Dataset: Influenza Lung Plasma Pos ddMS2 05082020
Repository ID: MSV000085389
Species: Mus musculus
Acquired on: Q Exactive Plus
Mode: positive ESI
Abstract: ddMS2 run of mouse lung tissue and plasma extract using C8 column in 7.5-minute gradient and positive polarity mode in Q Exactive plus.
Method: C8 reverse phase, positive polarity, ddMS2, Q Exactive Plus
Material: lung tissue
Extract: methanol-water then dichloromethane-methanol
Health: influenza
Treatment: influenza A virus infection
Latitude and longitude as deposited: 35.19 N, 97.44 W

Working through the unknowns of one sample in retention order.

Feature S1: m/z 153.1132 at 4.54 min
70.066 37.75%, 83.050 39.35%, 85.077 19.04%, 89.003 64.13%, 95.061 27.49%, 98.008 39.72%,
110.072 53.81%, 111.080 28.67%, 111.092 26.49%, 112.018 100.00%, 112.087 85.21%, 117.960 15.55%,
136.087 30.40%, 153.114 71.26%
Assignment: Ion formula C7H13N4+; adduct and structure open. Estimated probability 0.94.
Peak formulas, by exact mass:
  70.066: C4H8N+ (loss of C3H5N3)
  85.077: C4H9N2+ (loss of C3H4N2)
  95.061: C5H7N2+ (loss of C2H6N2)
  110.072: C5H8N3+ (loss of C2H5N)
  111.092: C6H11N2+ (loss of CH2N2)
  112.087: C5H10N3+ (loss of C2H3N)
  136.087: C7H10N3+ (loss of NH3)
  153.114: C7H13N4+ precursor

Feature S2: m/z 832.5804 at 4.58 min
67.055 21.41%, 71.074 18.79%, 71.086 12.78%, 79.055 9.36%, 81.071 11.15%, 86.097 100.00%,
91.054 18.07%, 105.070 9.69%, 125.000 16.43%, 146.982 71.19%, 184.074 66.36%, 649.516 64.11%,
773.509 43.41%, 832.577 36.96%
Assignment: Ion formula probably C46H84NNaO8P+. Likely class: Glycerophospholipids. Estimated probability 0.57.
Peak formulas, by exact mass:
  67.055: C5H7+
  71.086: C5H11+
  79.055: C6H7+
  81.071: C6H9+
  86.097: C5H12N+
  91.054: C7H7+
  105.070: C8H9+
  146.982: C2H5NaO4P+
  773.509: C43H75NaO8P+ (loss of C3H9N)
  832.577: C46H84NNaO8P+ precursor

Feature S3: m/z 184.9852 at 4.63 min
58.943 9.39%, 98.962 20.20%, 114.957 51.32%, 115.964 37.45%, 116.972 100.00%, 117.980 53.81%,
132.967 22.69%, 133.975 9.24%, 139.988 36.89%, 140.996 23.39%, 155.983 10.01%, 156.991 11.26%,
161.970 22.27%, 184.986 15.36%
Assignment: Likely inorganic or metal-containing ion. Estimated probability 0.80.

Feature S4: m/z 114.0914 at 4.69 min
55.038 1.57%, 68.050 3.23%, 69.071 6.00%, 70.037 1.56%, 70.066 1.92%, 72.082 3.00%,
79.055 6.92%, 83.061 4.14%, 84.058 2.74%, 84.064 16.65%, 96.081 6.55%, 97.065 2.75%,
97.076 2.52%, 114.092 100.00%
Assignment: Ion formula C6H12NO+; adduct and structure open. Estimated probability 1.00.
Peak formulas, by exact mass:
  68.050: C4H6N+ (loss of C2H6O)
  69.071: C5H9+ (loss of CH3NO)
  70.066: C4H8N+ (loss of C2H4O)
  72.082: C4H10N+ (loss of C2H2O)
  79.055: C6H7+ (loss of H2O + NH3)
  96.081: C6H10N+ (loss of H2O)
  97.065: C6H9O+ (loss of NH3)
  114.092: C6H12NO+ precursor

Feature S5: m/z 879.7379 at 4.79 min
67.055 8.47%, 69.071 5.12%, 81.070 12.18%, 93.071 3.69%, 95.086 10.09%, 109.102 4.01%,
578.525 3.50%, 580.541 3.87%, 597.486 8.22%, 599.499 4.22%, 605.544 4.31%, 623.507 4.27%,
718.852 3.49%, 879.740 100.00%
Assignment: C55H100NaO6+; most likely C55H100O6 as [M+Na]+. No structure assigned. Likely class: Glycerolipids. This scan alone may not settle the call. Estimated probability 0.86.
Peak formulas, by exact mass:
  67.055: C5H7+
  69.071: C5H9+
  81.070: C6H9+
  93.071: C7H9+
  95.086: C7H11+
  109.102: C8H13+
  597.486: C37H66NaO4+
  879.740: C55H100NaO6+ precursor

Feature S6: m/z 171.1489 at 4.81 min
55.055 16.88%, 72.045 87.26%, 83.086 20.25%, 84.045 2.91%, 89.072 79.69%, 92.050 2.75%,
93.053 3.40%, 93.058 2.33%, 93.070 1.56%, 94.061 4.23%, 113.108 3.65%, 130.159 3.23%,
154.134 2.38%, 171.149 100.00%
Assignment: C9H19N2O+; most likely C9H18N2O as [M+H]+. No structure assigned. Estimated probability 0.89.
Ranked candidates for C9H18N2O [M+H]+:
  3-Cyclohexyl-1,1-dimethylurea, CN(C)C(=O)NC1CCCCC1 (0.27)
  something else (0.73)
Peak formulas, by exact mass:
  55.055: C4H7+
  72.045: C3H6NO+ (loss of C6H13N)
  83.086: C6H11+ (loss of C3H8N2O)
  89.072: C3H9N2O+ (loss of C6H10)
  113.108: C6H13N2+ (loss of C3H6O)
  171.149: C9H19N2O+ precursor

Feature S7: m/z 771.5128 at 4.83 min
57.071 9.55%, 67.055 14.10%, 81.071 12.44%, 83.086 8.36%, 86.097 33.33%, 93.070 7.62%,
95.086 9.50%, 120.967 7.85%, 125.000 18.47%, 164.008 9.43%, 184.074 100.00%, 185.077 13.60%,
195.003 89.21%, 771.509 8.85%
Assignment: Small ions: 95.086 C7H11+, 93.070 C7H9+, 86.097 C5H12N+, 83.086 C6H11+, 81.071 C6H9+, 67.055 C5H7+, 57.071 C4H9+.

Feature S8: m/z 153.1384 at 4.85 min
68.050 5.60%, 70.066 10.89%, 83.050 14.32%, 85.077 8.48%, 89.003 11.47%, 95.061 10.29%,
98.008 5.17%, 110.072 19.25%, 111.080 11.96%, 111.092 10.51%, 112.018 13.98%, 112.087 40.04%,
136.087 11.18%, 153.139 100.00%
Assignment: Ion formula probably C9H17N2+. This scan alone may not settle the call.

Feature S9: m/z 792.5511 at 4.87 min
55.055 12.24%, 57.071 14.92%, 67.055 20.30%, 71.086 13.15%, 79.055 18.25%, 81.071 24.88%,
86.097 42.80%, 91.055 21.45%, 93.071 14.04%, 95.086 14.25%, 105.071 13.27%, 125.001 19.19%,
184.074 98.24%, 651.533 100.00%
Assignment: Ion formula probably C45H79NO8P+. Likely class: Glycerophospholipids. Estimated probability 0.85.
Peak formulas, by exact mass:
  55.055: C4H7+
  57.071: C4H9+
  67.055: C5H7+
  71.086: C5H11+
  79.055: C6H7+
  81.071: C6H9+
  86.097: C5H12N+
  91.055: C7H7+
  93.071: C7H9+
  95.086: C7H11+
  105.071: C8H9+
  125.001: C2H6O4P+
  184.074: C5H15NO4P+

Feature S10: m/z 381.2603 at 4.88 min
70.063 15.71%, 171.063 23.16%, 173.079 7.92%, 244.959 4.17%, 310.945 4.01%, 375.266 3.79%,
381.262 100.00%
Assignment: Ion formula probably C20H38NaO5+. This scan alone may not settle the call. Estimated probability 0.71.
Peak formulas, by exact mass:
  171.063: C6H12NaO4+
  173.079: C6H14NaO4+
  381.262: C20H38NaO5+ precursor

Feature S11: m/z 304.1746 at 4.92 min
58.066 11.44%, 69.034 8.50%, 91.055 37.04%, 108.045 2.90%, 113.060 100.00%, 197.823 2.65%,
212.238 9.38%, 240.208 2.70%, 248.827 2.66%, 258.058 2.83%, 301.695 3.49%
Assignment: [M+NH4]+ of C14H22O6, probably C=C(C)C(=O)OCCOCCOCCOC(=O)C(=C)C. Likely class: Carboxylic acids and derivatives. Estimated probability 0.75.
Ranked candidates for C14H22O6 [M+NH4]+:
  C=C(C)C(=O)OCCOCCOCCOC(=O)C(=C)C (0.75)
  something else (0.25)
Peak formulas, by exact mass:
  69.034: C4H5O+
  91.055: C7H7+
  113.060: C6H9O2+

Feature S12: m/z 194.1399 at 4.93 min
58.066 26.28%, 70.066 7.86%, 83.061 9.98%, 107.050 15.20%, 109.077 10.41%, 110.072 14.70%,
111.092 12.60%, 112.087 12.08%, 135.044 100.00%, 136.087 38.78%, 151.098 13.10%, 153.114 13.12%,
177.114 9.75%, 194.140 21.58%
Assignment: Ion formula probably C9H16N5+. Estimated probability 0.83.
Peak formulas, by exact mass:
  58.066: C3H8N+
  70.066: C4H8N+
  83.061: C4H7N2+
  109.077: C6H9N2+ (loss of C3H7N3)
  110.072: C5H8N3+ (loss of C4H8N2)
  111.092: C6H11N2+ (loss of C3H5N3)
  112.087: C5H10N3+ (loss of C4H6N2)
  136.087: C7H10N3+ (loss of C2H6N2)
  151.098: C7H11N4+ (loss of C2H5N)
  153.114: C7H13N4+ (loss of C2H3N)
  194.140: C9H16N5+ precursor

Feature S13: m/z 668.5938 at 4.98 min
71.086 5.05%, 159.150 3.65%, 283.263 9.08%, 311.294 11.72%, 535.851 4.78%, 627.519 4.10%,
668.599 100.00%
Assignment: Ion formula C42H79NNaO3+; adduct and structure open. Another ion of the same compound would help confirm this.

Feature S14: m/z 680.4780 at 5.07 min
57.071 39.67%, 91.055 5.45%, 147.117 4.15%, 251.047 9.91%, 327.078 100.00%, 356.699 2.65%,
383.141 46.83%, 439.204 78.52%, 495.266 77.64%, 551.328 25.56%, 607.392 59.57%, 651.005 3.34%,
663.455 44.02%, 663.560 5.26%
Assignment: Ion formula probably C42H67NO4P+. Likely class: Organic phosphoric acids and derivatives. Estimated probability 0.85.
Peak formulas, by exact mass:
  57.071: C4H9+
  91.055: C7H7+
  147.117: C11H15+
  251.047: C12H12O4P+
  383.141: C22H24O4P+
  439.204: C26H32O4P+
  495.266: C30H40O4P+
  551.328: C34H48O4P+
  607.392: C38H56O4P+ (loss of C4H11N)
  663.455: C42H64O4P+ (loss of NH3)

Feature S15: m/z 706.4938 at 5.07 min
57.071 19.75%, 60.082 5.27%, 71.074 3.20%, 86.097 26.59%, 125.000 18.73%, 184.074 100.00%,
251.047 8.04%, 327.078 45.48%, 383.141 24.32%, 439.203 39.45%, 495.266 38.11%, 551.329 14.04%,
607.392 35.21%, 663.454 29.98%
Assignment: Small ions: 86.097 C5H12N+, 60.082 C3H10N+, 57.071 C4H9+.

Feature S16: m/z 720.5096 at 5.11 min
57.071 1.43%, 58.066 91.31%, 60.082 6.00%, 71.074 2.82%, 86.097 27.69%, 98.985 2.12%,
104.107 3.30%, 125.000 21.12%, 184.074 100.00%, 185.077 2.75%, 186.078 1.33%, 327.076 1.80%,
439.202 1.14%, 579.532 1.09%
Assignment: Small ions: 86.097 C5H12N+, 60.082 C3H10N+, 58.066 C3H8N+.

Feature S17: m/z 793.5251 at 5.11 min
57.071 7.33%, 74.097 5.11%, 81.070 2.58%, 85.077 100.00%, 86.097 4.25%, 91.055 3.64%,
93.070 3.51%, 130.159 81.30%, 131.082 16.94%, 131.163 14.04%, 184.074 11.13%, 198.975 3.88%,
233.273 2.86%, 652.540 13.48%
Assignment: Small ions: 131.082 C5H11N2O2+, 130.159 C8H20N+, 85.077 C4H9N2+, 74.097 C4H12N+, 57.071 C4H9+.

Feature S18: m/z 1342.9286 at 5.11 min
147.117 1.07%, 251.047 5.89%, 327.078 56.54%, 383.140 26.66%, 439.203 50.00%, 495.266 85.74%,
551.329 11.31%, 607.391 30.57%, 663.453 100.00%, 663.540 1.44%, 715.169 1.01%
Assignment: Ion formula probably C84H130NO8P2+. Likely class: Organic phosphoric acids and derivatives. Another ion of the same compound would help confirm this. Estimated probability 0.82.
Peak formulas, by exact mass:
  251.047: C12H12O4P+
  383.140: C15H29O7P2+

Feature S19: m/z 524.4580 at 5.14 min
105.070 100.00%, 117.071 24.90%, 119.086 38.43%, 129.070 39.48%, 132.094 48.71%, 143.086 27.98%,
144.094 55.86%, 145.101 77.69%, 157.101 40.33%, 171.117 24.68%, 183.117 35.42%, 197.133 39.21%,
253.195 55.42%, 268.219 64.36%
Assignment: Formula candidates: C32H63NO2P+ (100% of fragment height). Small ions: 171.117 C13H15+, 157.101 C12H13+, 145.101 C11H13+, 143.086 C11H11+, 129.070 C10H9+, 119.086 C9H11+, 117.071 C9H9+, 105.070 C8H9+.

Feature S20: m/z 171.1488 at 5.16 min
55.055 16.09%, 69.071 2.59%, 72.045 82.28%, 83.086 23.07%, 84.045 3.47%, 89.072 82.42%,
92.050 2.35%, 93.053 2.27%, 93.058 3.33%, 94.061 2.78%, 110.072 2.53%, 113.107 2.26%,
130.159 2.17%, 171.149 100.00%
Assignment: C9H19N2O+; most likely C9H18N2O as [M+H]+. No structure assigned. Estimated probability 0.89.
Ranked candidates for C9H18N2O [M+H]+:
  3-Cyclohexyl-1,1-dimethylurea, CN(C)C(=O)NC1CCCCC1 (0.28)
  something else (0.72)
Peak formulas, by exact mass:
  55.055: C4H7+
  72.045: C3H6NO+ (loss of C6H13N)
  83.086: C6H11+ (loss of C3H8N2O)
  84.045: C4H6NO+ (loss of C5H13N)
  89.072: C3H9N2O+ (loss of C6H10)
  171.149: C9H19N2O+ precursor

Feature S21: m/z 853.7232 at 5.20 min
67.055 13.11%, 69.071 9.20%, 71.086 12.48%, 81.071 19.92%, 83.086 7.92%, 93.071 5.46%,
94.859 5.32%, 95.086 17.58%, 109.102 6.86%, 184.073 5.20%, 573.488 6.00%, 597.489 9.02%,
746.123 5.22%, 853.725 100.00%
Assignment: Ion formula probably C53H98NaO6+. This scan alone may not settle the call. Estimated probability 0.86.
Peak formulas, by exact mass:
  67.055: C5H7+
  69.071: C5H9+
  71.086: C5H11+
  81.071: C6H9+
  83.086: C6H11+
  93.071: C7H9+
  95.086: C7H11+
  109.102: C8H13+
  184.073: C9H12O4+•
  597.489: C37H66NaO4+
  853.725: C53H98NaO6+ precursor

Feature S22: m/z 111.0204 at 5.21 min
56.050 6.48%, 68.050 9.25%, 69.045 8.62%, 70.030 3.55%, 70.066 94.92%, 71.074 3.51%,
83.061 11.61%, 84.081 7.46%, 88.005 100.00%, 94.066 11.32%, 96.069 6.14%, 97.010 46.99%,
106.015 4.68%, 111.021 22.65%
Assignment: Unassigned.

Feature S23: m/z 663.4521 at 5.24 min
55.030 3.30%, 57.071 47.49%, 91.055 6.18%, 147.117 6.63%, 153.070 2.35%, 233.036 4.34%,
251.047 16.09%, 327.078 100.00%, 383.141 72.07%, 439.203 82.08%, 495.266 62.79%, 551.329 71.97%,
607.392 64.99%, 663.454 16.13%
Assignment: Mass differences fit C4H8 to 607.392. Small ions: 147.117 C11H15+, 91.055 C7H7+, 57.071 C4H9+.

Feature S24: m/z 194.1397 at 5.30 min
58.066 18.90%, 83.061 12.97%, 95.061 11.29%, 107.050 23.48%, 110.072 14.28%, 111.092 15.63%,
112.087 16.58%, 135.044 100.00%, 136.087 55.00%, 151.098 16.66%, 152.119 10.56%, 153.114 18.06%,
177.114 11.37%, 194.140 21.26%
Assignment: Ion formula probably C9H16N5+. Estimated probability 0.83.
Peak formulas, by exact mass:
  58.066: C3H8N+
  83.061: C4H7N2+
  95.061: C5H7N2+ (loss of C4H9N3)
  110.072: C5H8N3+ (loss of C4H8N2)
  111.092: C6H11N2+ (loss of C3H5N3)
  112.087: C5H10N3+ (loss of C4H6N2)
  136.087: C7H10N3+ (loss of C2H6N2)
  151.098: C7H11N4+ (loss of C2H5N)
  152.119: C8H14N3+ (loss of CH2N2)
  153.114: C7H13N4+ (loss of C2H3N)
  194.140: C9H16N5+ precursor

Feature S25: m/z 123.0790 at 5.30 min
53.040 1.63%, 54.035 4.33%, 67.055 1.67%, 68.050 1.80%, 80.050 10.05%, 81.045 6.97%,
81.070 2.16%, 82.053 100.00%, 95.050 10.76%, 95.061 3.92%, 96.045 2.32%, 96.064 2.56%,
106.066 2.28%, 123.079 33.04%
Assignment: Small ions: 95.050 C6H7O+, 81.045 C4H5N2+, 80.050 C5H6N+.

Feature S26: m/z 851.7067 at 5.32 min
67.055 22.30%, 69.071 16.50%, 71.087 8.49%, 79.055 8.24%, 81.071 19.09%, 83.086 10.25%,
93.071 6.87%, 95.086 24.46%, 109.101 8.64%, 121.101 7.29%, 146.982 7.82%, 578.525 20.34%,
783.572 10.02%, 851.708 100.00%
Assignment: Small ions: 121.101 C9H13+, 109.101 C8H13+, 95.086 C7H11+, 93.071 C7H9+, 83.086 C6H11+, 81.071 C6H9+, 79.055 C6H7+, 71.087 C5H11+, 69.071 C5H9+, 67.055 C5H7+.

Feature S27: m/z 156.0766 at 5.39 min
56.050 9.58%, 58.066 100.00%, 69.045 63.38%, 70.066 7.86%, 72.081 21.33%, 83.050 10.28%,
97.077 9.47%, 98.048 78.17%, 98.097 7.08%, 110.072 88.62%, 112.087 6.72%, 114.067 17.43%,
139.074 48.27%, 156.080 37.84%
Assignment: C6H10N3O2+; most likely C6H9N3O2 as [M+H]+. No structure assigned. Estimated probability 0.73.
Ranked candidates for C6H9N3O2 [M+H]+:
  histidine, NC(Cc1c[nH]cn1)C(=O)O (0.36)
  something else (0.64)
Peak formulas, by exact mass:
  56.050: C3H6N+
  58.066: C3H8N+ (loss of C3H2N2O2)
  69.045: C3H5N2+ (loss of C3H5NO2)
  70.066: C4H8N+ (loss of C2H2N2O2)
  72.081: C4H10N+ (loss of C2N2O2)
  83.050: C5H7O+ (loss of CH3N3O)
  97.077: C5H9N2+ (loss of CHNO2)
  110.072: C5H8N3+ (loss of CH2O2)
  112.087: C5H10N3+ (loss of CO2)
  114.067: C4H8N3O+ (loss of C2H2O)
  139.074: C6H9N3O+•

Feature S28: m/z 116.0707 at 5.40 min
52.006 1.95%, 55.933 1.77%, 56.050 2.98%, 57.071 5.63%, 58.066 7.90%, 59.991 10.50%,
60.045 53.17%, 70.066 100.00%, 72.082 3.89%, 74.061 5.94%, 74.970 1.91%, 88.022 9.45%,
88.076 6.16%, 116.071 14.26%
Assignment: [M+H]+ of C5H9NO2, probably Proline, O=C(O)C1CCCN1. Likely class: Carboxylic acids and derivatives. Estimated probability 0.85.
Ranked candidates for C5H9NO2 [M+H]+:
  Proline, O=C(O)C1CCCN1 (0.85)
  something else (0.15)
Peak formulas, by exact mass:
  57.071: C4H9+ (loss of CHNO2)
  58.066: C3H8N+ (loss of C2H2O2)
  60.045: C2H6NO+ (loss of C3H4O)
  70.066: C4H8N+ pyrrolinium (proline/pyrrolidine immonium)
  74.061: C3H8NO+ (loss of C2H2O)
  88.076: C4H10NO+ (loss of CO)
  116.071: C5H10NO2+ precursor

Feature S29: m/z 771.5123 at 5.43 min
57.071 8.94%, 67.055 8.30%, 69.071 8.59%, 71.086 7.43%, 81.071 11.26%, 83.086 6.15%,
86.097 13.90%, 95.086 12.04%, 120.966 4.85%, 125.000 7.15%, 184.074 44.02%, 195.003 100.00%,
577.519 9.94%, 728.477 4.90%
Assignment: Small ions: 95.086 C7H11+, 86.097 C5H12N+, 83.086 C6H11+, 81.071 C6H9+, 71.086 C5H11+, 69.071 C5H9+, 67.055 C5H7+, 57.071 C4H9+.
